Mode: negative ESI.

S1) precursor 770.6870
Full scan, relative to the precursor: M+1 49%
1. m/z:152.9964 rel:19.2
2. m/z:303.2330 rel:100.0 ann:C20H31O2-
3. m/z:303.2755 rel:6.1
4. m/z:304.2361 rel:18.4
5. m/z:305.2481 rel:47.5 ann:C20H33O2-
6. m/z:306.2536 rel:8.0
7. m/z:426.4058 rel:4.7
8. m/z:427.4089 rel:6.2
9. m/z:439.2278 rel:8.0
10. m/z:710.6639 rel:5.6
11. m/z:711.6674 rel:10.4
12. m/z:712.6729 rel:86.5
13. m/z:713.6743 rel:7.6
Result: Ion C46H92NO7-, likely [M+CH3COO]- of C44H89NO5; structure open. This scan alone may not settle the call. Confidence 0.91. It comes off at 1143 s. Collision energy 30.

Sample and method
Source: Caenorhabditis elegans
Mass spectrometer: Thermo Orbitrap ID-X Tribrid
Medium: NGM plates with OP50, 51 mM NaCl
Genotype: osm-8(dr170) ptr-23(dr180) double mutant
Time: day 1 adult
Method: negative mode lipidomics, C18
Material: whole worms (day 1 adults)
Run details: sample source: C.Elegans tissue
Project: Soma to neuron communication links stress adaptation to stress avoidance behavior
